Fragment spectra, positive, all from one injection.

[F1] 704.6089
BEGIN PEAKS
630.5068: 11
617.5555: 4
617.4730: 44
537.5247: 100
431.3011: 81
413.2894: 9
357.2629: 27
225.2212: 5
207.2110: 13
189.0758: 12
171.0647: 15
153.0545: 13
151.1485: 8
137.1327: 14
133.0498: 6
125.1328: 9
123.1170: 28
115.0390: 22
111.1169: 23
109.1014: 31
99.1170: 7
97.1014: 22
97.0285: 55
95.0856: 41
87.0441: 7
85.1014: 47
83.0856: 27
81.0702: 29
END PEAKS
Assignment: [M+NH4]+ of C40H78O8; a weak lead is CCCCCCC(C)CCCCCCCCCOCC(COC1C(O)C(O)C(O)C1O)OC(=O)CCCCCCCCCCC(C)CC or something close to it. Estimated probability 0.51. RT = 12.1 min.
Peak assignments: 537.5247 C35H69O3+ | 357.2629 C20H37O5+ | 225.2212 C15H29O+ | 207.2110 C15H27+ | 189.0758 C8H13O5+ | 171.0647 C8H11O4+ | 153.0545 C8H9O3+ | 151.1485 C11H19+ | 137.1327 C10H17+ | 133.0498 C5H9O4+ | 125.1328 C9H17+ | 123.1170 C9H15+ | 115.0390 C5H7O3+ | 111.1169 C8H15+ | 109.1014 C8H13+ | 99.1170 C7H15+ | 97.1014 C7H13+ | 97.0285 C5H5O2+ | 95.0856 C7H11+ | 87.0441 C4H7O2+ | 85.1014 C6H13+ | 83.0856 C6H11+ | 81.0702 C6H9+

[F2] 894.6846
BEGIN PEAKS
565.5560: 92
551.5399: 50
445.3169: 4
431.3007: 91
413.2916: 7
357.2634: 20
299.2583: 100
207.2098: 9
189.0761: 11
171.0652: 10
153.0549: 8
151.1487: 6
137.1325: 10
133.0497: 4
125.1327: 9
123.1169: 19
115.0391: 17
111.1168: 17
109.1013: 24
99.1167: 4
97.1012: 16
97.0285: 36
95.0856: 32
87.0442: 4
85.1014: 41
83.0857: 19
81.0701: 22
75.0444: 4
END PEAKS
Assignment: Small ions: 153.0549 C8H9O3+, 151.1487 C11H19+, 137.1325 C10H17+, 125.1327 C9H17+, 123.1169 C9H15+, 115.0391 C5H7O3+, 111.1168 C8H15+, 109.1013 C8H13+, 97.1012 C7H13+, 97.0285 C5H5O2+, 95.0856 C7H11+, 85.1014 C6H13+, 83.0857 C6H11+, 81.0701 C6H9+. No confident formula. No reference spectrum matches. RT = 12.0 min

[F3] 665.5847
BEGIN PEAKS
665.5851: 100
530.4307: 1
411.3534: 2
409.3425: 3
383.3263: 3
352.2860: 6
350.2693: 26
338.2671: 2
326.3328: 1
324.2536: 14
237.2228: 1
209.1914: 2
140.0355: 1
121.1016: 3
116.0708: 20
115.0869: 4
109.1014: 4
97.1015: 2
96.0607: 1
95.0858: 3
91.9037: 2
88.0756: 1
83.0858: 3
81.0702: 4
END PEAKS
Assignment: Best ion formula, uncertain: C40H77N2O5+. This scan alone may not settle the call. Estimated probability 0.63. RT = 12.0 min.
Peak assignments: 665.5851 C40H77N2O5+ (precursor) | 409.3425 C24H45N2O3+ | 383.3263 C22H43N2O3+ | 352.2860 C21H38NO3+ | 350.2693 C21H36NO3+ | 324.2536 C19H34NO3+ | 121.1016 C9H13+ | 116.0708 C5H10NO2+ | 115.0869 C5H11N2O+ | 109.1014 C8H13+ | 97.1015 C7H13+ | 95.0858 C7H11+ | 88.0756 C4H10NO+ | 83.0858 C6H11+ | 81.0702 C6H9+

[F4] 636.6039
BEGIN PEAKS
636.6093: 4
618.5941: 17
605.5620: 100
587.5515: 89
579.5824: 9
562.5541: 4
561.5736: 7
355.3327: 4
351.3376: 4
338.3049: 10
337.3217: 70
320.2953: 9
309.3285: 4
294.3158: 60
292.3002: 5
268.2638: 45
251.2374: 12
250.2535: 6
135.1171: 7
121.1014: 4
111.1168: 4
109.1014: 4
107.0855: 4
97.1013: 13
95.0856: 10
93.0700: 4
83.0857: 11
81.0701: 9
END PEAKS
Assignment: Precursor loses H2O to 618.5941, CH5N to 605.5620. Ranked ion formulas (unconfirmed): C39H78N3O3+, score 0.88. The first would be C39H77N3O3 as [M+H]+. Assuming C39H78N3O3+: main product ions: 618.5941 C39H76N3O2+, 605.5620 C38H73N2O3+, 587.5515 C38H71N2O2+, 579.5824 C37H75N2O2+, 561.5736 C37H73N2O+, 338.3049 C21H40NO2+, 337.3217 C21H41N2O+, 320.2953 C21H38NO+, 294.3158 C20H40N+, 292.3002 C20H38N+, 268.2638 C17H34NO+, 251.2374 C17H31O+, 250.2535 C17H32N+, 135.1171 C10H15+, 109.1014 C8H13+, 107.0855 C8H11+, 97.1013 C7H13+, 95.0856 C7H11+, 83.0857 C6H11+, 81.0701 C6H9+. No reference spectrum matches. RT = 12.0 min

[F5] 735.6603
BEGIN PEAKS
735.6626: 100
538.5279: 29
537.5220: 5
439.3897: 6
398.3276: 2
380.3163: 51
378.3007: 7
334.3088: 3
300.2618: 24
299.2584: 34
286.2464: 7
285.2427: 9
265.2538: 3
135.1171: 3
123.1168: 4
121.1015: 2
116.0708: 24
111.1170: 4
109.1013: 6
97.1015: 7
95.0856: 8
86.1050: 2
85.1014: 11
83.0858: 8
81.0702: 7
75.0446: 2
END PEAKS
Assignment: Small ions: 135.1171 C10H15+, 123.1168 C9H15+, 116.0708 C5H10NO2+, 111.1170 C8H15+, 109.1013 C8H13+, 97.1015 C7H13+, 95.0856 C7H11+, 85.1014 C6H13+, 83.0858 C6H11+, 81.0702 C6H9+. No confident formula. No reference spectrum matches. RT = 12.1 min

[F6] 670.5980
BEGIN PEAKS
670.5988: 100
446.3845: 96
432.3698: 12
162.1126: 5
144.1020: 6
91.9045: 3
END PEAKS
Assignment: Best ion formula, uncertain: C40H80NO6+. Estimated probability 0.89. RT = 11.8 min.
Peak assignments: 670.5988 C40H80NO6+ (precursor) | 446.3845 C25H52NO5+ | 432.3698 C24H50NO5+ | 162.1126 C7H16NO3+ | 144.1020 C7H14NO2+

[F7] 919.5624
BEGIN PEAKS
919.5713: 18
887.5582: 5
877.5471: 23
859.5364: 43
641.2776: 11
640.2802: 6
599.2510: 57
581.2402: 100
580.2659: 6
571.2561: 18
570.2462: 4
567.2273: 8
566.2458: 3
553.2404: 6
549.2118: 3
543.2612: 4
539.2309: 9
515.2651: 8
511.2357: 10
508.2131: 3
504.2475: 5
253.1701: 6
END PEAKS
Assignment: Best ion formula, uncertain: C55H75N4O8+. Estimated probability 0.63. RT = 12.1 min.
Peak assignments: 877.5471 C53H73N4O7+ (loss of C2H2O) | 859.5364 C53H71N4O6+ (loss of C2H4O2) | 599.2510 C33H35N4O7+ | 581.2402 C33H33N4O6+ | 580.2659 C31H38N3O8+ | 571.2561 C32H35N4O6+ | 253.1701 C17H21N2+

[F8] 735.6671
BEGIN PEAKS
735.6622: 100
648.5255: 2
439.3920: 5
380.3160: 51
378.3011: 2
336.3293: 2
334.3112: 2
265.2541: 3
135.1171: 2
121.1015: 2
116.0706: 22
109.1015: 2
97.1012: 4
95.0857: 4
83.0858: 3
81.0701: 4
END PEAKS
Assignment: Small ions: 116.0706 C5H10NO2+, 97.1012 C7H13+, 95.0857 C7H11+, 83.0858 C6H11+, 81.0701 C6H9+. No confident formula. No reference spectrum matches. RT = 11.8 min

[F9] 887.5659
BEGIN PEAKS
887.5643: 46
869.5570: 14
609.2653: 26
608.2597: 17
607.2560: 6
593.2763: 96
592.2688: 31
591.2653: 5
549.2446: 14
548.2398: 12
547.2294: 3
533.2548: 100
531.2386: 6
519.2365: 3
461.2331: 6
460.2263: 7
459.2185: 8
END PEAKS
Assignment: Best ion formula, uncertain: C55H75N4O6+. Estimated probability 0.57. RT = 11.9 min.
Peak assignments: 887.5643 C55H75N4O6+ (precursor) | 869.5570 C55H73N4O5+ (loss of H2O) | 607.2560 C35H35N4O6+ | 593.2763 C35H37N4O5+ | 592.2688 C37H38NO6+ | 548.2398 C33H32N4O4+• | 533.2548 C33H33N4O3+ | 531.2386 C33H31N4O3+

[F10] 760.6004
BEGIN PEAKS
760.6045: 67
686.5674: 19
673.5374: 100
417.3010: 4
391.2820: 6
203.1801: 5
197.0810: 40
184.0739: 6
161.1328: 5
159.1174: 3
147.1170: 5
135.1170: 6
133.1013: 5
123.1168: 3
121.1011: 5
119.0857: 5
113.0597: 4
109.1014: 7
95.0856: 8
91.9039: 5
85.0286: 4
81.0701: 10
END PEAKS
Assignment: Small ions: 135.1170 C10H15+, 133.1013 C10H13+, 121.1011 C9H13+, 109.1014 C8H13+, 95.0856 C7H11+, 81.0701 C6H9+. No confident formula. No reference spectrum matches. RT = 11.7 min

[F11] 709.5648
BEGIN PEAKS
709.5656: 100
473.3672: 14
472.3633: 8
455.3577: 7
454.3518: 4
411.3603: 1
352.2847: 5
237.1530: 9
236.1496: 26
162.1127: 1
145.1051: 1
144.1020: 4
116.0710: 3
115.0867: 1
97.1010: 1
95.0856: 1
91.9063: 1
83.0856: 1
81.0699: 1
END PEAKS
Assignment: Small ions: 162.1127 C7H16NO3+, 144.1020 C7H14NO2+, 116.0710 C5H10NO2+. No confident formula. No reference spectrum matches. RT = 12.1 min

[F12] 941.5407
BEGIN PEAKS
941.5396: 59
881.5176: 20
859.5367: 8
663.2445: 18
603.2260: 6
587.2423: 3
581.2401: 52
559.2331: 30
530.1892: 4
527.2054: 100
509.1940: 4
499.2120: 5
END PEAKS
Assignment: C55H74N4NaO8+; most likely C55H74N4O8 as [M+Na]+. No structure assigned. This ion alone may not settle the call. Estimated probability 0.74. RT = 12.2 min.
Peak assignments: 941.5396 C55H74N4NaO8+ (precursor) | 881.5176 C53H70N4NaO6+ (loss of C2H4O2) | 603.2260 C35H31N4O6+ | 530.1892 C27H29N3NaO7+

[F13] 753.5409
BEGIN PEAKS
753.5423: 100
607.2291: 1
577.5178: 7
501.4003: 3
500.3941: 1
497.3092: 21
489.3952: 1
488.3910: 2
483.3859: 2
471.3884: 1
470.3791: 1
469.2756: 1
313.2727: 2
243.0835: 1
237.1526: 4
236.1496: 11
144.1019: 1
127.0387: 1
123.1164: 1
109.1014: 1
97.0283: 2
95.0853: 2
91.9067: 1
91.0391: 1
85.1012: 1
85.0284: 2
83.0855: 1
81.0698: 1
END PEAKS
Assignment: Small ions: 123.1164 C9H15+, 109.1014 C8H13+, 95.0853 C7H11+, 91.0391 C3H7O3+, 85.1012 C6H13+, 85.0284 C4H5O2+, 83.0855 C6H11+, 81.0698 C6H9+. No confident formula. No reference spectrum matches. RT = 11.9 min

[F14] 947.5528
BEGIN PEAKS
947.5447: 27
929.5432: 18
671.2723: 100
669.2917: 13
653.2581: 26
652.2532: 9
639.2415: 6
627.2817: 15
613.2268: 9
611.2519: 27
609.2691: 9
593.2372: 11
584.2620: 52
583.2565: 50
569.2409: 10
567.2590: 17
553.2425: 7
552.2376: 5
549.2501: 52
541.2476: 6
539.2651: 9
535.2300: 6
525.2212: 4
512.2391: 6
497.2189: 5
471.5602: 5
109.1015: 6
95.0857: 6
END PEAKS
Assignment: Precursor loses H2O to 929.5432. Small ions: 109.1015 C8H13+, 95.0857 C7H11+. No confident formula. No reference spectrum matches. RT = 11.7 min

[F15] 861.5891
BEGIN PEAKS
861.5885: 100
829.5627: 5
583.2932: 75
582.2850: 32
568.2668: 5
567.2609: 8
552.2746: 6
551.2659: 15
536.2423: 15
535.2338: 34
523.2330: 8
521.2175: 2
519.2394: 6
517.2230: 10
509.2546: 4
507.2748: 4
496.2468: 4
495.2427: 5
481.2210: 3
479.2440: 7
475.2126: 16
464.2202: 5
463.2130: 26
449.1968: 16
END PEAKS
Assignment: Best ion formula, uncertain: C54H77N4O5+. Estimated probability 0.57. RT = 12.2 min.
Peak assignments: 861.5885 C54H77N4O5+ (precursor) | 829.5627 C53H73N4O4+ (loss of CH4O) | 583.2932 C34H39N4O5+ | 582.2850 C34H38N4O5+• | 567.2609 C33H35N4O5+ | 552.2746 C35H38NO5+ | 551.2659 C33H35N4O4+ | 535.2338 C32H31N4O4+ | 523.2330 C31H31N4O4+ | 519.2394 C32H31N4O3+ | 517.2230 C34H31NO4+• | 509.2546 C31H33N4O3+ | 507.2748 C32H35N4O2+ | 479.2440 C30H31N4O2+ | 475.2126 C30H27N4O2+ | 464.2202 C26H30N3O5+ | 463.2130 C29H27N4O2+ | 449.1968 C28H25N4O2+
Chance of each structure for C54H76N4O5 [M+H]+: CCc1c(C)c2[nH]c1=Cc1[nH]c3c(c1C)C(=O)C(C(=O)OC)C3=C1NC(=Cc3[nH]c(c(C)c3C)C=2)C(C)C1CCC(=O)OCC=C(C)CCCC(C)CCCC(C)CCCC(C)C (0.04) | CCC1c2cc3cc4c([nH]3)c(c3nc(cc5[nH]c(cc(n2)C1C)c(C(C)=O)c5C)C(C)C3CCC(=O)OCC=C(C)CCCC(C)CCCC(C)CCCC(C)C)C(C(=O)OC)C4 (0.03) | C=Cc1c2[nH]c(c1C)C=C1NC(C3=c4[nH]c(c(C)c4=C(O)C3C(=O)OC)C=c3[nH]c(c(C)c3CC)=C2)C(CCC(=O)OCC=C(C)CCCC(C)CCCC(C)CCCCC)C1C (0.03) | other (0.90)

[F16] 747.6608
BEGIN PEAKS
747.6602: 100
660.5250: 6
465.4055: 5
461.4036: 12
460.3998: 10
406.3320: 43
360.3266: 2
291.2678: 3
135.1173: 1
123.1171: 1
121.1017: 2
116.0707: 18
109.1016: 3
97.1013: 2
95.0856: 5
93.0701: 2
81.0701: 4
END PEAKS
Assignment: Small ions: 116.0707 C5H10NO2+, 109.1016 C8H13+, 95.0856 C7H11+, 81.0701 C6H9+. Ranked ion formulas (unconfirmed): C46H87N2O5+, score 0.18. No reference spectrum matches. RT = 12.0 min

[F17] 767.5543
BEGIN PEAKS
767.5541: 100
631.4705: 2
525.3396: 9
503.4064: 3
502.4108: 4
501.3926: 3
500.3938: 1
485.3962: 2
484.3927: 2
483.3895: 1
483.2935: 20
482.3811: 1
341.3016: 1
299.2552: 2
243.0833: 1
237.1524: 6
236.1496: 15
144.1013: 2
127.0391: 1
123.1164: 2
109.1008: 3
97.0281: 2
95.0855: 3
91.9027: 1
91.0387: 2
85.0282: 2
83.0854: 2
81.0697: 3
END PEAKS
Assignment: Small ions: 127.0391 C6H7O3+, 123.1164 C9H15+, 109.1008 C8H13+, 95.0855 C7H11+, 91.0387 C3H7O3+, 85.0282 C4H5O2+, 83.0854 C6H11+, 81.0697 C6H9+. No confident formula. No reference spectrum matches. RT = 11.8 min

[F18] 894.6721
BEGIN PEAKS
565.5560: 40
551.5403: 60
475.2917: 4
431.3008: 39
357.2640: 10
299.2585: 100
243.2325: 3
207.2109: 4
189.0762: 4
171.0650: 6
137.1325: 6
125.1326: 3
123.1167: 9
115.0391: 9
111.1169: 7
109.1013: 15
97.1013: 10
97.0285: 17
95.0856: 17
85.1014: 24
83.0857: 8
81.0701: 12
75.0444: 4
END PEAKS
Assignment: Small ions: 137.1325 C10H17+, 123.1167 C9H15+, 115.0391 C5H7O3+, 111.1169 C8H15+, 109.1013 C8H13+, 97.1013 C7H13+, 97.0285 C5H5O2+, 95.0856 C7H11+, 85.1014 C6H13+, 83.0857 C6H11+, 81.0701 C6H9+. No confident formula. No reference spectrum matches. RT = 12.0 min

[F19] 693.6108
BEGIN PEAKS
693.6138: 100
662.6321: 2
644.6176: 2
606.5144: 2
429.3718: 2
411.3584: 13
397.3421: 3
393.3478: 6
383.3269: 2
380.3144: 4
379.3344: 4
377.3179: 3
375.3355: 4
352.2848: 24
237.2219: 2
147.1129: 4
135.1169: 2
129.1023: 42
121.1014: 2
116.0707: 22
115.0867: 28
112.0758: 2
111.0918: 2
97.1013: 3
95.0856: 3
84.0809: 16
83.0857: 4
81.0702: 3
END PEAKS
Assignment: C42H81N2O5+; most likely C42H80N2O5 as [M+H]+. No structure assigned. Class: Carboxylic acids and derivatives. Estimated probability 0.91. RT = 12.2 min.
Peak assignments: 693.6138 C42H81N2O5+ (precursor) | 411.3584 C24H47N2O3+ | 397.3421 C23H45N2O3+ | 393.3478 C24H45N2O2+ | 377.3179 C23H41N2O2+ | 352.2848 C21H38NO3+ | 237.2219 C16H29O+ | 147.1129 C6H15N2O2+ | 135.1169 C10H15+ | 129.1023 C6H13N2O+ | 121.1014 C9H13+ | 116.0707 C5H10NO2+ | 115.0867 C5H11N2O+ | 112.0758 C6H10NO+ | 111.0918 C6H11N2+ | 97.1013 C7H13+ | 95.0856 C7H11+ | 84.0809 C5H10N+ | 83.0857 C6H11+ | 81.0702 C6H9+
Chance of each structure for C42H80N2O5 [M+H]+: CCCCCCCCC=CCCCCCCCC(=O)OC(CCCCCCCCCC)CCCCCCCC(=O)NC(CCCN)C(=O)O (0.14) | CCCCCCCCC=CCCCCCCCC(=O)OC(CCCCCCCCCCCCCCCC)CC(=O)NC(CCCN)C(=O)O (in silico) (0.07) | CCCCCCCCCCCCCCCC(CC(=O)NC(CCCN)C(=O)O)OC(=O)CCCCCCCCCC1CC1CCCCCC (0.05) | other (0.74)

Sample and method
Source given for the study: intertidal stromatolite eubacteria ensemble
Mass spectrometer: Q Exactive
Preparation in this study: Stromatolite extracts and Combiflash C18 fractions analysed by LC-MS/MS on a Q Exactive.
Setting: intertidal pool
Flag: 10
Material: stromatolite
Project: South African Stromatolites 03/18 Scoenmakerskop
